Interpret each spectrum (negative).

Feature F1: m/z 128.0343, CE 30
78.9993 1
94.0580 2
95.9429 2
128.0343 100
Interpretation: Best ion formula, uncertain: C5H6NO3-. A better scan would help confirm this. Observed at 1.6 min.

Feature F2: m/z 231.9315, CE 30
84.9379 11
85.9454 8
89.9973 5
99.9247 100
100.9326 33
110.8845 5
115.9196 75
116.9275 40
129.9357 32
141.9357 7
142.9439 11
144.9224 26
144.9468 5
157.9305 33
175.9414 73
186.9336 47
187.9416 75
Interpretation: Reads as inorganic or metal-containing ion. Observed at 1.6 min.

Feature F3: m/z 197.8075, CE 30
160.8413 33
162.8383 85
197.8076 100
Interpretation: Reads as inorganic or metal-containing ion. A better scan would help confirm this. Observed at 1.6 min.

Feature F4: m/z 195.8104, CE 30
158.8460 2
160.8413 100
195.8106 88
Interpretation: Reads as inorganic or metal-containing ion. Observed at 1.6 min.

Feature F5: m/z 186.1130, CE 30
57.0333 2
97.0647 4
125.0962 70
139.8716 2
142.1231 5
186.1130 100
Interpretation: [M-H]- of C9H17NO3; a weak lead is 9-amino-9-oxononanoic acid, NC(=O)CCCCCCCC(=O)O or something close to it. Likely class: Fatty Acyls. Observed at 1.6 min.
Peak assignments: 97.0647 C6H9O- (loss of C3H7NO2) | 125.0962 C8H13O- (loss of CH3NO2) | 142.1231 C8H16NO- (loss of CO2) | 186.1130 C9H16NO3- precursor
Chance of each structure for C9H17NO3 [M-H]-: 9-amino-9-oxononanoic acid, NC(=O)CCCCCCCC(=O)O 0.37 | 8-amino-2-methyl-8-oxooctanoic acid, CC(CCCCCC(N)=O)C(=O)O 0.04 | something else 0.59

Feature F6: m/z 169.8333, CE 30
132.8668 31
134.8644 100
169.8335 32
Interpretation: Reads as inorganic or metal-containing ion. A better scan would help confirm this. Observed at 1.7 min.

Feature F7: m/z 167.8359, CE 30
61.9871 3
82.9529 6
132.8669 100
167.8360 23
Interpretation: Reads as inorganic or metal-containing ion. A better scan would help confirm this. Observed at 1.7 min.

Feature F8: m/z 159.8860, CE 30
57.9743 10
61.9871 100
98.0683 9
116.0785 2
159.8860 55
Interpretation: Reads as inorganic or metal-containing ion. Observed at 1.7 min.

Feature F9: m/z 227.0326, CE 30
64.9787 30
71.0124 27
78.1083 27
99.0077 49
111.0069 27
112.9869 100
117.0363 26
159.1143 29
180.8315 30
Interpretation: Likely formula C7H12O6 ([M+Cl]-, ion C7H12ClO6-). This ion alone may not settle the call. Observed at 1.7 min.
Peak assignments: 64.9787 CH2ClO- | 71.0124 C3H3O2- | 99.0077 C4H3O3- | 111.0069 C5H3O3- | 112.9869 C4HO4-

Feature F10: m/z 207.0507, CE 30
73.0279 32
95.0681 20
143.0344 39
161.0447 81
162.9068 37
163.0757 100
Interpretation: Ion formula C7H11O7-; adduct and structure open. Observed at 1.7 min.

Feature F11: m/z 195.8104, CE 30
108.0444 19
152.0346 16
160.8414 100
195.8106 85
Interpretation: Reads as inorganic or metal-containing ion. A better scan would help confirm this. Observed at 1.7 min.

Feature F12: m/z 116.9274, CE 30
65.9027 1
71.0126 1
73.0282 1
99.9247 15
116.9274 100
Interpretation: Reads as inorganic or metal-containing ion. Observed at 1.7 min.

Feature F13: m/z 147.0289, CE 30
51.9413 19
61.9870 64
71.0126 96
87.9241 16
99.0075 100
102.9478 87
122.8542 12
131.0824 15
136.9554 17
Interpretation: Best ion formula, uncertain: C5H7O5-. Much of the strong signal is not assigned to this ion. Observed at 1.7 min.

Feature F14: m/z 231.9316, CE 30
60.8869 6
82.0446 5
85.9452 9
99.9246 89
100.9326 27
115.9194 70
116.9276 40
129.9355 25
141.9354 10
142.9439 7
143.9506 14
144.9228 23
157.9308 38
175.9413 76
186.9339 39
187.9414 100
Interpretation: Reads as inorganic or metal-containing ion. Observed at 1.7 min.

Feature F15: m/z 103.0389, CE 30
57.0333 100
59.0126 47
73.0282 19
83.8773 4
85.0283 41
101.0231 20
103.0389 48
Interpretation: Losses from the precursor: H2O to 85.0283, CH2O to 73.0282, CH2O2 to 57.0333. Fragments with one fitting formula: 101.0231 C4H5O3-, 85.0283 C4H5O2-, 73.0282 C3H5O2-, 59.0126 C2H3O2-, 57.0333 C3H5O-. Observed at 1.8 min.

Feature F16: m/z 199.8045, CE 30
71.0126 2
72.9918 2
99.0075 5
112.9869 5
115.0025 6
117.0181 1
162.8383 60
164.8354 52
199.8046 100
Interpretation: Reads as inorganic or metal-containing ion. Observed at 1.8 min.

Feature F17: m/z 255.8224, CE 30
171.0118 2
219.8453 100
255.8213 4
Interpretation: Reads as inorganic or metal-containing ion. A better scan would help confirm this. Observed at 1.8 min.

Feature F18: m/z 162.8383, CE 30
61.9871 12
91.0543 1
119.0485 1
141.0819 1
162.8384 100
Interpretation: Reads as inorganic or metal-containing ion. A better scan would help confirm this. Observed at 1.8 min.

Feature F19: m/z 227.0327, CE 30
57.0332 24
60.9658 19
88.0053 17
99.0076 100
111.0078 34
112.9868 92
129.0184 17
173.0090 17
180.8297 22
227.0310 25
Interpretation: Likely formula C7H12O6 ([M+Cl]-, ion C7H12ClO6-). This ion alone may not settle the call. Observed at 1.8 min.
Peak assignments: 57.0332 C3H5O- | 99.0076 C4H3O3- | 111.0078 C5H3O3- | 112.9868 C4HO4- | 129.0184 C5H5O4- (loss of C2H7ClO2) | 227.0310 C7H12ClO6- precursor

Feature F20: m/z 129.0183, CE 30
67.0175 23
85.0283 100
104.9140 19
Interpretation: Best ion formula, uncertain: C5H5O4-. A better scan would help confirm this. Observed at 1.8 min.
Peak assignments: 67.0175 C4H3O- (loss of CH2O3) | 85.0283 C4H5O2- (loss of CO2)

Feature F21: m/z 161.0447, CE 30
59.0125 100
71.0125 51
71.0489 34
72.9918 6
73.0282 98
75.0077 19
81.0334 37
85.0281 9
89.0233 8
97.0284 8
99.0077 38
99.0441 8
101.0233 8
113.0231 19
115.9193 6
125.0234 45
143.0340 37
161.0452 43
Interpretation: Likely formula C6H10O5 ([M-H]-, ion C6H9O5-). The spectrum may be mixed. Observed at 1.8 min.
Peak assignments: 59.0125 C2H3O2- | 71.0125 C3H3O2- (loss of C3H6O3) | 71.0489 C4H7O- (loss of C2H2O4) | 72.9918 C2HO3- (loss of C4H8O2) | 73.0282 C3H5O2- (loss of C3H4O3) | 75.0077 C2H3O3- (loss of C4H6O2) | 81.0334 C5H5O- (loss of CH4O4) | 85.0281 C4H5O2- (loss of C2H4O3) | 89.0233 C3H5O3- (loss of C3H4O2) | 97.0284 C5H5O2- (loss of CH2O2 + H2O) | 99.0077 C4H3O3- (loss of C2H6O2) | 99.0441 C5H7O2- (loss of CH2O3) | 101.0233 C4H5O3- (loss of C2H4O2) | 113.0231 C5H5O3- (loss of CH4O2) | 125.0234 C6H5O3- (loss of 2 H2O) | 143.0340 C6H7O4- (loss of H2O) | 161.0452 C6H9O5- precursor
Chance of each structure for C6H10O5 [M-H]-: O=CC(O)C1OCC(O)C1O 0.18 | 2-deoxy-glucono-1,5-lactone, O=C1CC(O)C(O)C(CO)O1 0.09 | 2-Deoxyinosose, O=C1CC(O)C(O)C(O)C1O 0.07 | something else 0.66

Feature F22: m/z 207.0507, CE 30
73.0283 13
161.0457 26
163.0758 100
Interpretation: Ion formula C7H11O7-; adduct and structure open. A better scan would help confirm this. Observed at 1.8 min.

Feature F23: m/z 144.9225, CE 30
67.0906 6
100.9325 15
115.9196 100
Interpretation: Reads as inorganic or metal-containing ion. A better scan would help confirm this. Observed at 1.8 min.

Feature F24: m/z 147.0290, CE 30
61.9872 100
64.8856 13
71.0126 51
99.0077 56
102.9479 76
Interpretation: Best ion formula, uncertain: C5H7O5-. Much of the strong signal is not assigned to this ion. Observed at 1.8 min.

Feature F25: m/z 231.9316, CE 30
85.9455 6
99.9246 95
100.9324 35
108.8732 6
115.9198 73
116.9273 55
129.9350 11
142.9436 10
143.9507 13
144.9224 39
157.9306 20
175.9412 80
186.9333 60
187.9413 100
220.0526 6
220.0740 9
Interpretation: Reads as inorganic or metal-containing ion. Observed at 1.8 min.

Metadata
Organism: Arabidopsis thaliana
Acquired on: Thermo Q Exactive HF hybrid Orbitrap
Preparation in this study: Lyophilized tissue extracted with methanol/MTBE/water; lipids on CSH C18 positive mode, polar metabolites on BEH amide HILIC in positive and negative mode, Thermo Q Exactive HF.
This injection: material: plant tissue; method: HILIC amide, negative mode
Dataset: Arabidopsis Nit1 knockout metabolomics
